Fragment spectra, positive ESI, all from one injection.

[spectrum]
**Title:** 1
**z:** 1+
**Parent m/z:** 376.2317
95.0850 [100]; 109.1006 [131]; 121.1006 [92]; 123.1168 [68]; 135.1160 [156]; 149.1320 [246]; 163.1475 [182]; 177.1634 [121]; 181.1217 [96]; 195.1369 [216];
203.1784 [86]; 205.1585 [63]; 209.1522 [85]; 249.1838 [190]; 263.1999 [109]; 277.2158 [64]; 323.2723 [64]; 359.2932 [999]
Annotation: Ion formula probably C18H34NO7+. Another ion of the same compound would help confirm this. Retention 7.6 min.
Assigned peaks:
95.0850: C7H11+
109.1006: C8H13+
121.1006: C9H13+
123.1168: C9H15+
135.1160: C10H15+
149.1320: C11H17+
163.1475: C12H19+
177.1634: C13H21+
181.1217: C11H17O2+
195.1369: C12H19O2+
203.1784: C15H23+
205.1585: C14H21O+
209.1522: C13H21O2+
249.1838: C16H25O2+
263.1999: C17H27O2+

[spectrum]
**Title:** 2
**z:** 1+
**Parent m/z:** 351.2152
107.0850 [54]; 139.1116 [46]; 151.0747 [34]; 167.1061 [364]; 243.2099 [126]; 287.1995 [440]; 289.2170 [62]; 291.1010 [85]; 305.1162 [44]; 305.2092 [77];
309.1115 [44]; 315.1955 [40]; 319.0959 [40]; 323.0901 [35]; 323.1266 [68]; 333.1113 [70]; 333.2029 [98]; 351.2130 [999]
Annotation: Mass differences fit CH2O2 to 305.2092, CH2O2 + H2O to 287.1995. Formula candidates: C20H31O5+ 0.92. The first would be C20H30O5 as [M+H]+. Assuming C20H31O5+: main product ions: 305.2092 C19H29O3+, 287.1995 C19H27O2+, 243.2099 C18H27+, 167.1061 C10H15O2+, 151.0747 C9H11O2+, 139.1116 C9H15O+, 107.0850 C8H11+. Retention 7.6 min.

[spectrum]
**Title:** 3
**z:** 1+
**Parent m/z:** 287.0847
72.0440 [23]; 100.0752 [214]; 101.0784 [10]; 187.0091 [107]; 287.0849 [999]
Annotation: By mass alone: 100.0752 C5H10NO+, 72.0440 C3H6NO+. Retention 7.7 min.

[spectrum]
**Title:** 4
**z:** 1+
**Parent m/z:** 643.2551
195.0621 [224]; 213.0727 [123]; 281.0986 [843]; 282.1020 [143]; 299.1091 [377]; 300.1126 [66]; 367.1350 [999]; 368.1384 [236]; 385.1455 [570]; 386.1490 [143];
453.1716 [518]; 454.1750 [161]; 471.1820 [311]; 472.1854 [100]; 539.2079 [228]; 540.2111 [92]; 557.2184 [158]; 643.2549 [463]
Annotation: Likely CC(O)CC(=O)OC(C)CC(=O)OC(C)CC(=O)OC(C)CC(=O)OC(C)CC(=O)OC(C)CC(=O)OC(C)CC(=O)O (C28H44O15, [M+Na]+). Likely class: Carboxylic acids and derivatives. Retention 7.7 min.
Assigned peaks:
195.0621: C8H12NaO4+
213.0727: C8H14NaO5+
281.0986: C12H18NaO6+
299.1091: C12H20NaO7+
367.1350: C16H24NaO8+
385.1455: C16H26NaO9+
453.1716: C20H30NaO10+
471.1820: C20H32NaO11+
539.2079: C24H36NaO12+
557.2184: C24H38NaO13+
643.2549: C28H44NaO15+ (precursor)
Possible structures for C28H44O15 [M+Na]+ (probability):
CC(O)CC(=O)OC(C)CC(=O)OC(C)CC(=O)OC(C)CC(=O)OC(C)CC(=O)OC(C)CC(=O)OC(C)CC(=O)O 79%
something else 21%

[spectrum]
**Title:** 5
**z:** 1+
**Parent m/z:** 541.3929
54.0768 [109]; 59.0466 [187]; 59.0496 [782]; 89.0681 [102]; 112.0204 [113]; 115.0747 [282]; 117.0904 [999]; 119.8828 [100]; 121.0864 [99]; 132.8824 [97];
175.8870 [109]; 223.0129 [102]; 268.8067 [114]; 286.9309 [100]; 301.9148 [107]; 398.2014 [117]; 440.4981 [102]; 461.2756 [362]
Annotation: Tentatively PPG (9), CC(O)COC(C)COC(C)COC(C)COC(C)COC(C)COC(C)COC(C)COC(C)CO (C27H56O10, [M+H]+). Retention 7.8 min.
Assigned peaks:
59.0496: C3H7O+
115.0747: C6H11O2+
117.0904: C6H13O2+
121.0864: C5H13O3+
Possible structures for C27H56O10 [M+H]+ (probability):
PPG (9), CC(O)COC(C)COC(C)COC(C)COC(C)COC(C)COC(C)COC(C)COC(C)CO 52%
something else 48%

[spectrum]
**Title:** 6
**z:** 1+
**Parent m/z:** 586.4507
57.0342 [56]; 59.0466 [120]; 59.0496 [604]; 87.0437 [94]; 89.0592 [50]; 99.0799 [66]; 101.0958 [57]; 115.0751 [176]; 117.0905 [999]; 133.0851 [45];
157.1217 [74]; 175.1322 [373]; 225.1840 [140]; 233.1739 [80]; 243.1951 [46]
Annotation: Likely formula C29H60O10 ([M+NH4]+, ion C29H64NO10+). Retention 7.9 min.
Assigned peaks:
57.0342: C3H5O+
59.0496: C3H7O+
87.0437: C4H7O2+
89.0592: C4H9O2+
99.0799: C6H11O+
101.0958: C6H13O+
115.0751: C6H11O2+
117.0905: C6H13O2+
133.0851: C6H13O3+
157.1217: C9H17O2+
175.1322: C9H19O3+
225.1840: C14H25O2+
233.1739: C12H25O4+
243.1951: C14H27O3+
Possible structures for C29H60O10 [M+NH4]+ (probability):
CCOCC(C)OCC(C)OCC(C)OCC(C)OCC(C)OCC(C)OCC(C)OCC(C)OCC(C)O 7%
CCOC(C)COC(C)COC(C)COC(C)COC(C)COC(C)COC(C)COC(C)COC(C)CO 7%
something else 86%

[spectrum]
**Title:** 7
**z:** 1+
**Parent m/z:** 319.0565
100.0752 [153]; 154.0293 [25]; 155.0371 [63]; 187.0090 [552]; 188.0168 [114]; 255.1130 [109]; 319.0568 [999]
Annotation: Likely formula C10H20N2O2S3 ([M+Na]+, ion C10H20N2NaO2S3+). Retention 8.2 min.
Assigned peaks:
100.0752: C5H10NO+
154.0293: C5H9NNaOS+
188.0168: C5H11NNaOS2+
255.1130: C10H20N2NaO2S+
319.0568: C10H20N2NaO2S3+ (precursor)
Possible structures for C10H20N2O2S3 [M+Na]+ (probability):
CCN(CC)C(=O)SSSC(=O)N(CC)CC (in silico) 20%
something else 80%

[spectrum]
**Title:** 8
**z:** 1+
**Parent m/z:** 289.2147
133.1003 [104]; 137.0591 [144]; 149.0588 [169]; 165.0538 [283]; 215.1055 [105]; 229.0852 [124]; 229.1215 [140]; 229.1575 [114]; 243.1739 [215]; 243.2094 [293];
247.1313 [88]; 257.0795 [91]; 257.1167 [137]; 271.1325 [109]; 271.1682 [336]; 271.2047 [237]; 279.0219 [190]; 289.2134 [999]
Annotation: Ion formula probably C19H29O2+. Retention 8.3 min.

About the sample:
Source given for the study: environmental samples
Mass spectrometer: LTQ Orbitrap Elite
Preparation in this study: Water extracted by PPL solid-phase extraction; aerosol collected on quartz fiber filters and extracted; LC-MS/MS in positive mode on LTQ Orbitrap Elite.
Site: Border Field
Setting: coastal air
Method: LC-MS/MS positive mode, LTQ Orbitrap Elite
Latitude and longitude as deposited: 32.54 N, 117.12 W
Material: aerosol
Title: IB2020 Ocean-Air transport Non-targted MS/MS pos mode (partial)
